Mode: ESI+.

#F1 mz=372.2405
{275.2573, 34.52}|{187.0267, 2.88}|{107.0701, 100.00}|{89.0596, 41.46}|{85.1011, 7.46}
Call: [M+NH4]+ of C16H34O6S; probably 2-(2-dodecoxyethoxy)ethyl hydrogen sulfate, CCCCCCCCCCCCOCCOCCOS(=O)(=O)O or a near isomer. Class: Organic sulfuric acids and derivatives. Estimated probability 0.75. Eluted at 306 s.
Assigned peaks: 275.2573 C16H35O3+; 107.0701 C4H11O3+; 89.0596 C4H9O2+; 85.1011 C6H13+
Candidates for C16H34O6S [M+NH4]+, with the chance of each: 2-(2-dodecoxyethoxy)ethyl hydrogen sulfate, CCCCCCCCCCCCOCCOCCOS(=O)(=O)O (75%); not listed (25%)

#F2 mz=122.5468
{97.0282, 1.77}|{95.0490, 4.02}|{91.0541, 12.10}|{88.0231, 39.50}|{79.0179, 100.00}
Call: No annotation. Eluted at 290 s.

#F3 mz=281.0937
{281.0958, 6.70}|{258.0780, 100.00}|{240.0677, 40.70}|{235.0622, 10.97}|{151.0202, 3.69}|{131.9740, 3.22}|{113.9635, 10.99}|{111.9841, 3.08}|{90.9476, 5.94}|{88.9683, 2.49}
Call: Reads as iron adduct ion (FeC12H21N2O2+). Estimated probability 0.77. Eluted at 226 s.

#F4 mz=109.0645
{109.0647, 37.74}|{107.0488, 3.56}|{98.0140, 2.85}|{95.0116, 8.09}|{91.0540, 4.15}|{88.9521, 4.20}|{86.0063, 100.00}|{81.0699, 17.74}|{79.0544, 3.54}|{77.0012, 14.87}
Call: C7H9O+; most likely C7H8O as [M+H]+. No structure assigned. Eluted at 225 s.

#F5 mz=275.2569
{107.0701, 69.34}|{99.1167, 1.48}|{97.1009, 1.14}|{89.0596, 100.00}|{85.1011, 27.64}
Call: [M+H]+ of C16H34O3; probably 2-(2-dodecoxyethoxy)ethanol, CCCCCCCCCCCCOCCOCCO or a near isomer. Class: Organooxygen compounds. Estimated probability 0.76. Eluted at 307 s.
Assigned peaks: 107.0701 C4H11O3+; 85.1011 C6H13+
Candidates for C16H34O3 [M+H]+, with the chance of each: 2-(2-dodecoxyethoxy)ethanol, CCCCCCCCCCCCOCCOCCO (76%); not listed (24%)

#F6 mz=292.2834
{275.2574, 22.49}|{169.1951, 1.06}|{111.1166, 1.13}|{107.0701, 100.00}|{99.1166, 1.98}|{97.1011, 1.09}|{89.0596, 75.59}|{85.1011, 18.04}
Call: Tentatively 2-(2-dodecoxyethoxy)ethanol, CCCCCCCCCCCCOCCOCCO or a related isomer (C16H34O3, [M+NH4]+). Class: Organooxygen compounds. Estimated probability 0.54. Eluted at 307 s.
Assigned peaks: 275.2574 C16H35O3+; 107.0701 C4H11O3+; 85.1011 C6H13+
Candidates for C16H34O3 [M+NH4]+, with the chance of each: 2-(2-dodecoxyethoxy)ethanol, CCCCCCCCCCCCOCCOCCO (54%); 2-[2-(10-methylundecoxy)ethoxy]ethanol, CC(C)CCCCCCCCCOCCOCCO (4%); 2-[2-(9-methylundecoxy)ethoxy]ethanol, CCC(C)CCCCCCCCOCCOCCO (3%); not listed (39%)

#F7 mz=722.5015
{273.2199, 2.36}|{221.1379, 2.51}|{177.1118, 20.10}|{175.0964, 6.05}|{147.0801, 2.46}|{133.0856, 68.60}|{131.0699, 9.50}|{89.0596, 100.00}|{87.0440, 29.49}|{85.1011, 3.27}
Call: C37H72NO12+; most likely C37H68O12 as [M+NH4]+. No structure assigned. Estimated probability 0.77. Eluted at 306 s.
Assigned peaks: 177.1118 C8H17O4+; 175.0964 C8H15O4+; 133.0856 C6H13O3+; 131.0699 C6H11O3+; 89.0596 C4H9O2+; 87.0440 C4H7O2+
Candidates for C37H68O12 [M+NH4]+, with the chance of each: CCCCCCCCCc1ccc(OCCOCCOCCOCCOCCOCCOCCOCCOCCOCCOCCO)cc1 (50%); not listed (50%)

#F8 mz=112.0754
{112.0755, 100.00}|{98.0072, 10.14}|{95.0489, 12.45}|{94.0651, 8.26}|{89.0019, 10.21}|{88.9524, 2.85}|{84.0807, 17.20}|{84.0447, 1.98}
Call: C6H10NO+; most likely C6H9NO as [M+H]+. No structure assigned. Estimated probability 0.89. Eluted at 178 s.
Assigned peaks: 112.0755 precursor; 95.0489 C6H7O+; 94.0651 C6H8N+; 84.0807 C5H10N+; 84.0447 C4H6NO+
Candidates for C6H9NO [M+H]+, with the chance of each: 5-Imino-2-methyl-1-cyclopenten-1-ol, CC1=C(O)C(=N)CC1 (13%); 3-methyl-3,4-dihydro-1H-pyridin-2-one, CC1CC=CNC1=O (4%); 3-amino-2-methylcyclopent-2-en-1-one, CC1=C(N)CCC1=O (3%); not listed (80%)

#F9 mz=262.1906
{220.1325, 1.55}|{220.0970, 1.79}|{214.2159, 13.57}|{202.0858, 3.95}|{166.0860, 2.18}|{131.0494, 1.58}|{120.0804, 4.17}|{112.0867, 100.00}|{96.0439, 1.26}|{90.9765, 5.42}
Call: Small ions: 112.0867 C5H10N3+. Formula candidates: C15H24N3O+ 0.36. Eluted at 206 s.

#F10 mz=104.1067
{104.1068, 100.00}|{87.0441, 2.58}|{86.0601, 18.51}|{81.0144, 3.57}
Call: Tentative composition C5H14NO+. Eluted at 217 s.

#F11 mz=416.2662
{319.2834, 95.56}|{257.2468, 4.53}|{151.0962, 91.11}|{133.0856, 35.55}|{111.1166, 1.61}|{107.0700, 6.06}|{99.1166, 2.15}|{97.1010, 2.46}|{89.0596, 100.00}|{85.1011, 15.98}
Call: [M+NH4]+ of C18H38O7S; probably 2-[2-(2-dodecoxyethoxy)ethoxy]ethyl hydrogen sulfate, CCCCCCCCCCCCOCCOCCOCCOS(=O)(=O)O or a near isomer. Estimated probability 0.70. Eluted at 311 s.
Assigned peaks: 319.2834 C18H39O4+; 257.2468 C16H33O2+; 151.0962 C6H15O4+; 133.0856 C6H13O3+; 107.0700 C4H11O3+; 89.0596 C4H9O2+; 85.1011 C6H13+
Candidates for C18H38O7S [M+NH4]+, with the chance of each: 2-[2-(2-dodecoxyethoxy)ethoxy]ethyl hydrogen sulfate, CCCCCCCCCCCCOCCOCCOCCOS(=O)(=O)O (70%); not listed (30%)

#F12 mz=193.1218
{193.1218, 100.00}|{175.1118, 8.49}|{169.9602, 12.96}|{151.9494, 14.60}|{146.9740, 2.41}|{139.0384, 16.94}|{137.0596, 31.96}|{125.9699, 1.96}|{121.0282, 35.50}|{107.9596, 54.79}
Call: Tentative composition C12H17O2+. Eluted at 310 s.

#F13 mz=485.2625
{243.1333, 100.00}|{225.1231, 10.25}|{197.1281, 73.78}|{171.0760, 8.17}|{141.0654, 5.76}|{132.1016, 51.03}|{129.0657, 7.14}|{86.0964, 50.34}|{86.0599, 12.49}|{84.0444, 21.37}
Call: Tentative composition C22H37N4O8+. Class: Carboxylic acids and derivatives. Estimated probability 0.90. Eluted at 112 s.
Assigned peaks: 243.1333 C11H19N2O4+; 225.1231 C11H17N2O3+; 197.1281 C10H17N2O2+; 171.0760 C7H11N2O3+; 141.0654 C6H9N2O2+; 132.1016 C6H14NO2+; 129.0657 C5H9N2O2+; 86.0964 C5H12N+; 86.0599 C4H8NO+; 84.0444 C4H6NO+

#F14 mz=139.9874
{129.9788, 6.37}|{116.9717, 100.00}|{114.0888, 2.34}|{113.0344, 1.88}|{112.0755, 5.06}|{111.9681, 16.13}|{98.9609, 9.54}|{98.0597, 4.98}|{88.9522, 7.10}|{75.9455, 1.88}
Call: Likely inorganic or metal-containing ion. Estimated probability 0.80. Eluted at 234 s.

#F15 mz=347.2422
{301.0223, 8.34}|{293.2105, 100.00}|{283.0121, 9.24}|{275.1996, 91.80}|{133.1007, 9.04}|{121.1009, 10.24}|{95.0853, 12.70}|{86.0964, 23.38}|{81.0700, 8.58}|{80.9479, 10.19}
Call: Neutral losses: 3 H2O to 293.2105. Small ions: 133.1007 C10H13+, 121.1009 C9H13+, 95.0853 C7H11+, 86.0964 C5H12N+, 81.0700 C6H9+. Eluted at 203 s.

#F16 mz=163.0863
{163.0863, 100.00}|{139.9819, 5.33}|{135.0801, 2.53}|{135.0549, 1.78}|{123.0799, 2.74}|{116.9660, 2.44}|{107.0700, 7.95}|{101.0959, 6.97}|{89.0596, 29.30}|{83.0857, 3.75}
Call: Tentative composition C9H11N2O+. A better scan would help confirm this. Eluted at 143 s.

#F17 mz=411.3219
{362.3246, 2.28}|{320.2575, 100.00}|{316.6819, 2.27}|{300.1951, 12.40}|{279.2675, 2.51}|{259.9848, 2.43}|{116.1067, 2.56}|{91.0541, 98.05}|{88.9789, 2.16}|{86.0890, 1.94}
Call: Small ions: 91.0541 C7H7+. Formula candidates: C23H43N2O4+ 0.23. Eluted at 253 s.

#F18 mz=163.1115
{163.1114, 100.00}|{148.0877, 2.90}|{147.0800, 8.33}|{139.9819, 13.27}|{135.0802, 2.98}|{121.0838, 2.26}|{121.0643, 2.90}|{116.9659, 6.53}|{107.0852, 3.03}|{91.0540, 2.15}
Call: Tentative composition C11H15O+. Eluted at 107 s.

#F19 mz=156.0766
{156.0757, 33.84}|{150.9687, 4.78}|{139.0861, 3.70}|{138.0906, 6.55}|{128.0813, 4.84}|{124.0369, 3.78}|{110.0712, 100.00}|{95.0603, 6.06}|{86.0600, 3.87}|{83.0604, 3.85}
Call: Likely histidine, NC(Cc1c[nH]cn1)C(=O)O (C6H9N3O2, [M+H]+). Class: Carboxylic acids and derivatives. Estimated probability 0.84. Eluted at 23 s.
Assigned peaks: 156.0757 precursor; 128.0813 C5H10N3O+; 110.0712 C5H8N3+ histidine immonium; 95.0603 C5H7N2+
Candidates for C6H9N3O2 [M+H]+, with the chance of each: histidine, NC(Cc1c[nH]cn1)C(=O)O (84%); not listed (16%)

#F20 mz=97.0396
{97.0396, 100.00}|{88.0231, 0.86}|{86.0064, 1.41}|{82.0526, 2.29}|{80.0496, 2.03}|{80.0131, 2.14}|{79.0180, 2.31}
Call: C4H5N2O+; most likely C4H4N2O as [M+H]+. No structure assigned. Eluted at 22 s.

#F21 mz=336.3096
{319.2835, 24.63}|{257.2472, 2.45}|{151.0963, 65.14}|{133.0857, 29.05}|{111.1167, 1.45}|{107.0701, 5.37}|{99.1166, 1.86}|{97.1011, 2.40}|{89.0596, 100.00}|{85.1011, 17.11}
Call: [M+NH4]+ of C18H38O4; probably Triethylene Glycol Monododecyl Ether, CCCCCCCCCCCCOCCOCCOCCO or a near isomer. Class: Organooxygen compounds. Estimated probability 0.72. Eluted at 311 s.
Assigned peaks: 319.2835 C18H39O4+; 151.0963 C6H15O4+; 107.0701 C4H11O3+; 85.1011 C6H13+
Candidates for C18H38O4 [M+NH4]+, with the chance of each: Triethylene Glycol Monododecyl Ether, CCCCCCCCCCCCOCCOCCOCCO (72%); 2-[2-[2-(10-methylundecoxy)ethoxy]ethoxy]ethanol, CC(C)CCCCCCCCCOCCOCCOCCO (6%); 2-[2-[2-(3-methylundecoxy)ethoxy]ethoxy]ethanol, CCCCCCCCC(C)CCOCCOCCOCCO (5%); 2-[2-[2-(9-methylundecoxy)ethoxy]ethoxy]ethanol, CCC(C)CCCCCCCCOCCOCCOCCO (4%); 2-[2-[2-(5-methylundecoxy)ethoxy]ethoxy]ethanol, CCCCCCC(C)CCCCOCCOCCOCCO (3%); not listed (10%)

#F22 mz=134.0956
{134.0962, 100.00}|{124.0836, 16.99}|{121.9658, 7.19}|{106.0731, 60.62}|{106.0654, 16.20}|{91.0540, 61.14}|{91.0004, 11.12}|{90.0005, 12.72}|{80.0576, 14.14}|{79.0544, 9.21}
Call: Tentative composition C9H12N+. Eluted at 285 s.

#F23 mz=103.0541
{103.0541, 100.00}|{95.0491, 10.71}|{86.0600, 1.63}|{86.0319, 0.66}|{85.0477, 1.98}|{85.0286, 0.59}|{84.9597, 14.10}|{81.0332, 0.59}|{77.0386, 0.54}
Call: The ion is C8H7+. This ion alone may not settle the call. Eluted at 31 s.

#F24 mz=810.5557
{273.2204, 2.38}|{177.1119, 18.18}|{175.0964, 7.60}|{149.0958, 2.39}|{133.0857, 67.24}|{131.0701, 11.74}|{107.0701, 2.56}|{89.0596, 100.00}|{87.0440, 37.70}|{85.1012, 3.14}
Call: Tentatively CCCCCCCCCc1ccc(OCCOCCOCCOCCOCCOCCOCCOCCOCCOCCOCCOCCOCCO)cc1 or a related isomer (C41H76O14, [M+NH4]+). Estimated probability 0.52. Eluted at 305 s.
Assigned peaks: 177.1119 C8H17O4+; 175.0964 C8H15O4+; 133.0857 C6H13O3+; 131.0701 C6H11O3+; 89.0596 C4H9O2+; 87.0440 C4H7O2+
Candidates for C41H76O14 [M+NH4]+, with the chance of each: CCCCCCCCCc1ccc(OCCOCCOCCOCCOCCOCCOCCOCCOCCOCCOCCOCCOCCO)cc1 (23%); CCCCCCC(C)(C)c1ccc(OCCOCCOCCOCCOCCOCCOCCOCCOCCOCCOCCOCCOCCO)cc1 (5%); CCC(C)CCC(CC)c1ccc(OCCOCCOCCOCCOCCOCCOCCOCCOCCOCCOCCOCCOCCO)cc1 (5%); CCCCCC(C)(CC)c1ccc(OCCOCCOCCOCCOCCOCCOCCOCCOCCOCCOCCOCCOCCO)cc1 (3%); not listed (64%)

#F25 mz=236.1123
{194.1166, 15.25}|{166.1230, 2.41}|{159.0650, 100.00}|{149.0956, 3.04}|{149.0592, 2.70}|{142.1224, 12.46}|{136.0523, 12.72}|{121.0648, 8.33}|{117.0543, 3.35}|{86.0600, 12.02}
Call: Likely triacetin, CC(=O)OCC(COC(C)=O)OC(C)=O (C9H14O6, [M+NH4]+). Estimated probability 0.83. Eluted at 193 s.
Assigned peaks: 159.0650 C7H11O4+; 136.0523 C8H8O2+•; 121.0648 C8H9O+
Candidates for C9H14O6 [M+NH4]+, with the chance of each: triacetin, CC(=O)OCC(COC(C)=O)OC(C)=O (83%); not listed (17%)

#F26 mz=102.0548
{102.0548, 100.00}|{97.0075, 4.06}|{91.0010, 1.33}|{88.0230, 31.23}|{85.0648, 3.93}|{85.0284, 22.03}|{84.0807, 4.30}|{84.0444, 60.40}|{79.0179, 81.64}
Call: C4H8NO2+; most likely C4H7NO2 as [M+H]+. No structure assigned. Eluted at 92 s.

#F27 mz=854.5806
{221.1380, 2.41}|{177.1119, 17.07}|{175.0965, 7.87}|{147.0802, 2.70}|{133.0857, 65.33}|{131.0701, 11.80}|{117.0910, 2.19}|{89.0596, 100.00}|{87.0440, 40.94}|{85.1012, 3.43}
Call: Tentatively CCCCCCCCCc1ccc(OCCOCCOCCOCCOCCOCCOCCOCCOCCOCCOCCOCCOCCOCCO)cc1 or a related isomer (C43H80O15, [M+NH4]+). Estimated probability 0.52. Eluted at 304 s.
Assigned peaks: 177.1119 C8H17O4+; 175.0965 C8H15O4+; 133.0857 C6H13O3+; 131.0701 C6H11O3+; 89.0596 C4H9O2+; 87.0440 C4H7O2+
Candidates for C43H80O15 [M+NH4]+, with the chance of each: CCCCCCCCCc1ccc(OCCOCCOCCOCCOCCOCCOCCOCCOCCOCCOCCOCCOCCOCCO)cc1 (33%); CCC(C)CCC(CC)c1ccc(OCCOCCOCCOCCOCCOCCOCCOCCOCCOCCOCCOCCOCCOCCO)cc1 (6%); CCCCCCC(C)(C)c1ccc(OCCOCCOCCOCCOCCOCCOCCOCCOCCOCCOCCOCCOCCOCCO)cc1 (4%); not listed (57%)

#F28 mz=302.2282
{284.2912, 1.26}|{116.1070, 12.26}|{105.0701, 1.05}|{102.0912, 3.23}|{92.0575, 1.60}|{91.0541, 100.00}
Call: Small ions: 91.0541 C7H7+. Eluted at 251 s.

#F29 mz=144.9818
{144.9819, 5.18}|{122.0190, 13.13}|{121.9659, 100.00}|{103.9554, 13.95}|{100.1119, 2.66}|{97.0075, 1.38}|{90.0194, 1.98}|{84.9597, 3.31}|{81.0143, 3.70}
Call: Likely inorganic or metal-containing ion. Estimated probability 0.80. Eluted at 169 s.

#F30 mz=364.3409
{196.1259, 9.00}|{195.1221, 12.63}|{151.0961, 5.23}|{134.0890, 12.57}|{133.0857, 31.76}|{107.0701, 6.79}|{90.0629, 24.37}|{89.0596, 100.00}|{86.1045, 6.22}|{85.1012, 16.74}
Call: Tentatively 2-[2-(2-tetradecoxyethoxy)ethoxy]ethanol, CCCCCCCCCCCCCCOCCOCCOCCO or a related isomer (C20H42O4, [M+NH4]+). Class: Organooxygen compounds. Estimated probability 0.51. Eluted at 312 s.
Assigned peaks: 151.0961 C6H15O4+; 107.0701 C4H11O3+; 85.1012 C6H13+
Candidates for C20H42O4 [M+NH4]+, with the chance of each: 2-[2-(2-tetradecoxyethoxy)ethoxy]ethanol, CCCCCCCCCCCCCCOCCOCCOCCO (51%); not listed (49%)

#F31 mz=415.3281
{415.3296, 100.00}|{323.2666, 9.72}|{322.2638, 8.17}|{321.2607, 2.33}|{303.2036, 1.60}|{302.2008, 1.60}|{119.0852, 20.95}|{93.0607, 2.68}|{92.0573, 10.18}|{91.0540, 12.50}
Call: Small ions: 119.0852 C9H11+, 91.0540 C7H7+. Eluted at 280 s.

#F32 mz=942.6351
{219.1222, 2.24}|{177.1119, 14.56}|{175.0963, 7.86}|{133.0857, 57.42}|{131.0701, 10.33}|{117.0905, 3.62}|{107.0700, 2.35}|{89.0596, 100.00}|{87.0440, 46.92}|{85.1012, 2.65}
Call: Tentatively CCCCCCCCCc1ccc(OCCOCCOCCOCCOCCOCCOCCOCCOCCOCCOCCOCCOCCOCCOCCOCCO)cc1 (C47H88O17, [M+NH4]+). Estimated probability 0.50. Eluted at 304 s.
Assigned peaks: 177.1119 C8H17O4+; 175.0963 C8H15O4+; 133.0857 C6H13O3+; 131.0701 C6H11O3+; 89.0596 C4H9O2+; 87.0440 C4H7O2+
Candidates for C47H88O17 [M+NH4]+, with the chance of each: CCCCCCCCCc1ccc(OCCOCCOCCOCCOCCOCCOCCOCCOCCOCCOCCOCCOCCOCCOCCOCCO)cc1 (50%); CCCCCCC(C)(C)c1ccc(OCCOCCOCCOCCOCCOCCOCCOCCOCCOCCOCCOCCOCCOCCOCCOCCO)cc1 (4%); CCCC(C)(CC(C)C)c1ccc(OCCOCCOCCOCCOCCOCCOCCOCCOCCOCCOCCOCCOCCOCCOCCOCCO)cc1 (4%); CCCCCC(C)(CC)c1ccc(OCCOCCOCCOCCOCCOCCOCCOCCOCCOCCOCCOCCOCCOCCOCCOCCO)cc1 (3%); not listed (39%)

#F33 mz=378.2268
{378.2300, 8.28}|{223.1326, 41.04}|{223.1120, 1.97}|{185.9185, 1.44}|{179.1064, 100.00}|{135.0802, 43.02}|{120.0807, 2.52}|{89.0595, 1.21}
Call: Likely CC(C)(c1ccc(OCCO)cc1)c1ccc(OCCOCCO)cc1 (C21H28O5, [M+NH4]+). Estimated probability 0.81. Eluted at 227 s.
Assigned peaks: 378.2300 precursor; 223.1326 C13H19O3+ (piece *C(C)(C)c1ccc(OCCOCCO)cc1); 179.1064 C11H15O2+ (piece *C(C)(C)c1ccc(OCCO)cc1); 135.0802 C9H11O+
Candidates for C21H28O5 [M+NH4]+, with the chance of each: CC(C)(c1ccc(OCCO)cc1)c1ccc(OCCOCCO)cc1 (81%); not listed (19%)

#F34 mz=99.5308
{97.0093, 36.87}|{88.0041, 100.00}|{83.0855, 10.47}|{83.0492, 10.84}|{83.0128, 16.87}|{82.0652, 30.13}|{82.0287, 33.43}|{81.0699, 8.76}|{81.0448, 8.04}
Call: Unassigned. Eluted at 244 s.

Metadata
Organism: Homo sapiens
Instrument: Q Exactive
Sample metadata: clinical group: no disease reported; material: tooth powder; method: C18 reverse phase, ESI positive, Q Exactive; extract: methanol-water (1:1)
Project: phase2 1000 teeth
